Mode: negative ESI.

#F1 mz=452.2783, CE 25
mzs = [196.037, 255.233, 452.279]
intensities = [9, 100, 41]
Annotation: Likely the lipid LPE 16:0 (C21H44NO7P, [M-H]-). Elutes at 136 s.

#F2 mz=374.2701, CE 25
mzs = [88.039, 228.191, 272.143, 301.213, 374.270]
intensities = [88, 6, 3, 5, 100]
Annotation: Best ion formula, uncertain: C23H36NO3-. Elutes at 137 s.

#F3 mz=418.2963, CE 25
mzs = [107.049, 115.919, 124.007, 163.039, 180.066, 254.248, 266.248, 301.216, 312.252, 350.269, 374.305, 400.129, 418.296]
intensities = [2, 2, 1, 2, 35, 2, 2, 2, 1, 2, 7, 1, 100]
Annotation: Likely Tyr-C16:0, CCCCCCCCCCCCCCCC(=O)NC(Cc1ccc(O)cc1)C(=O)O or a close isomer (C25H41NO4, [M-H]-). Likely class: Carboxylic acids and derivatives. Elutes at 145 s.
Structure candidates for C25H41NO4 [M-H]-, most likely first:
  Tyr-C16:0, CCCCCCCCCCCCCCCC(=O)NC(Cc1ccc(O)cc1)C(=O)O: 0.83
  other: 0.17

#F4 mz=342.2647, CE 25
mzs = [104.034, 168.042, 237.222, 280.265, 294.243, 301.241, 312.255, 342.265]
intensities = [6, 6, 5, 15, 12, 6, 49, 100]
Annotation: Likely Ser-C16:0, CCCCCCCCCCCCCCCC(=O)NC(CO)C(=O)O or a close isomer (C19H37NO4, [M-H]-). Likely class: Carboxylic acids and derivatives. Elutes at 143 s.
Structure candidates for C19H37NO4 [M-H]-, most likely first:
  Ser-C16:0, CCCCCCCCCCCCCCCC(=O)NC(CO)C(=O)O: 0.78
  other: 0.22

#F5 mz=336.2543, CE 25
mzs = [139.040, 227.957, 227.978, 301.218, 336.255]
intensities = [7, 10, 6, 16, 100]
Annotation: Best ion formula, uncertain: C20H34NO3-. Elutes at 141 s.

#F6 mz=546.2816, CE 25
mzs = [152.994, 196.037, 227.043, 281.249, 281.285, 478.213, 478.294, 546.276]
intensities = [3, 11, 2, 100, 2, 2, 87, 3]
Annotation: Best ion formula, uncertain: C24H46NNaO9P-. This ion alone may not settle the call. Elutes at 140 s.

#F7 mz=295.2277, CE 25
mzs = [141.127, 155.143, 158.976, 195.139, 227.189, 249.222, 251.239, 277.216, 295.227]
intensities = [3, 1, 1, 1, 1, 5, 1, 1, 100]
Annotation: The ion is C18H31O3-. Likely class: Fatty Acyls. This scan alone may not settle the call. Elutes at 147 s.

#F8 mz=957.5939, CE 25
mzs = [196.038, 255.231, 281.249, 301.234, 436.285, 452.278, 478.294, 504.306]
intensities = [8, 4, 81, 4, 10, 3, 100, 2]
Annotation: Best ion formula, uncertain: C46H91N2O14P2-. Likely class: Glycerophospholipids. Elutes at 139 s.

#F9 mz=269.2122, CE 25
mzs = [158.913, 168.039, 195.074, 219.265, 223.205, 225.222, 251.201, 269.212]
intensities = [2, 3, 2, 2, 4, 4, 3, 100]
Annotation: The ion is C16H29O3-. Elutes at 135 s.

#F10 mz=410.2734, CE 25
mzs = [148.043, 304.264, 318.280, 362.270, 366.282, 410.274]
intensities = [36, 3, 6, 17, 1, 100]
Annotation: Likely the lipid FA 18:2 amide of methionine (C23H41NO3S, [M-H]-). Elutes at 141 s.

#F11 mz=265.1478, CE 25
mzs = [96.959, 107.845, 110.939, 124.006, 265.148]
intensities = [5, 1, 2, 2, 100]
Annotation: Best ion formula, uncertain: C12H25O4S-. Elutes at 144 s.

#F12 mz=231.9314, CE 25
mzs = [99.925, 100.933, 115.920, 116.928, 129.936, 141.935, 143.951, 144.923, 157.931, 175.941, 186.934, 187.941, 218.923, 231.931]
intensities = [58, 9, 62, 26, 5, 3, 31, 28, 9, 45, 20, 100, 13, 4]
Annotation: Reads as inorganic or metal-containing ion. Elutes at 134 s.

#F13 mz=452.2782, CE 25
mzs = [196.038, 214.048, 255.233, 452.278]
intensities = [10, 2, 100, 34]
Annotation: Likely the lipid LPE 16:0 (C21H44NO7P, [M-H]-). Elutes at 129 s.

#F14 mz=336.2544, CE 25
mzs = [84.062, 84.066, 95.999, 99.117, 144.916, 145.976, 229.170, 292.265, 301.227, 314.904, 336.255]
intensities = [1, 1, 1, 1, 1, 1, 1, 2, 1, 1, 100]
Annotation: Best ion formula, uncertain: C20H34NO3-. Elutes at 129 s.

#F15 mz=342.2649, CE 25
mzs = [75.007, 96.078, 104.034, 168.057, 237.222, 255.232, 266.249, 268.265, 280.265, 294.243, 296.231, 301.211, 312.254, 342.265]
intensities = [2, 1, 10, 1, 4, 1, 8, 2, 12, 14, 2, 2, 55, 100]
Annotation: Likely Ser-C16:0, CCCCCCCCCCCCCCCC(=O)NC(CO)C(=O)O or a close isomer (C19H37NO4, [M-H]-). Likely class: Carboxylic acids and derivatives. Elutes at 136 s.
Structure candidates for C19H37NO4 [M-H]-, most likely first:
  Ser-C16:0, CCCCCCCCCCCCCCCC(=O)NC(CO)C(=O)O: 0.79
  other: 0.21

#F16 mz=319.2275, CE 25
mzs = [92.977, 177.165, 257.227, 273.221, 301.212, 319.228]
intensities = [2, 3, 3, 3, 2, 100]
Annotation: The ion is C20H31O3-. Elutes at 130 s.

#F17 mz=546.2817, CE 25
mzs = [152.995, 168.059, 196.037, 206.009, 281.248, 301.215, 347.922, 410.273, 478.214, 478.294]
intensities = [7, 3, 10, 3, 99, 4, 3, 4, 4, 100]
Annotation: Best ion formula, uncertain: C24H46NNaO9P-. This ion alone may not settle the call. Elutes at 148 s.

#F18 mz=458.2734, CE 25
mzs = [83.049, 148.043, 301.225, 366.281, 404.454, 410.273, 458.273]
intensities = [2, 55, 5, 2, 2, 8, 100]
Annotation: Ion C27H40NO3S-, likely [M-H]- of C27H41NO3S; structure open. Likely class: Carboxylic acids and derivatives. This scan alone may not settle the call. Elutes at 137 s.

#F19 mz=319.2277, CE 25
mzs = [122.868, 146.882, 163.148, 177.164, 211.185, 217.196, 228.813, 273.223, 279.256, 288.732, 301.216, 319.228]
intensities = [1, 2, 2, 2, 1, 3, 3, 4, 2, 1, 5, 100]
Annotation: Best ion formula, uncertain: C20H31O3-. Elutes at 143 s.

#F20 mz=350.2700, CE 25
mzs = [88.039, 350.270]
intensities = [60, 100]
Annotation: Best ion formula, uncertain: C21H36NO3-. Elutes at 139 s.

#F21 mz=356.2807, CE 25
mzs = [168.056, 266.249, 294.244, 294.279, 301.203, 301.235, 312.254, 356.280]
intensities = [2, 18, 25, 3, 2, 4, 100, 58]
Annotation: [M-H]- of C20H39NO4; a weak lead is Thr-C16:0, CCCCCCCCCCCCCCCC(=O)NC(C(=O)O)C(C)O or something close to it. Likely class: Carboxylic acids and derivatives. Elutes at 147 s.
Structure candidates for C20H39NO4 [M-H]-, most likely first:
  Thr-C16:0, CCCCCCCCCCCCCCCC(=O)NC(C(=O)O)C(C)O: 0.60
  other: 0.40

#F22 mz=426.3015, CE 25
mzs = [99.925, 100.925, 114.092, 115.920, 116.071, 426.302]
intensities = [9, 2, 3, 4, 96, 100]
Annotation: Tentatively the lipid FA 18:1 amide of tyrosine (C27H43NO4, [M-H-H2O]-). This ion alone may not settle the call. Elutes at 145 s.

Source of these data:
MS platform: Thermo Q Exactive Plus Orbitrap
Preparation in this study: Liver lipids extracted by MTBE/methanol/water, dried under nitrogen; reversed-phase C18 UPLC; Q Exactive Plus, positive and negative ESI, MS1 200-1800, HCD MS2; LipidSearch identification.
Study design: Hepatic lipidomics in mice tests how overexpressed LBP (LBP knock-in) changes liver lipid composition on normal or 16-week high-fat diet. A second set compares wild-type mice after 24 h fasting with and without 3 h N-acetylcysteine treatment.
This injection: run type: pooled QC; method: negative mode, reversed phase C18; chromatography: Reversed phase; ACQUITY UPLC CSH C18 (100 x 2.1mm,1.7um); material: Liver
Study: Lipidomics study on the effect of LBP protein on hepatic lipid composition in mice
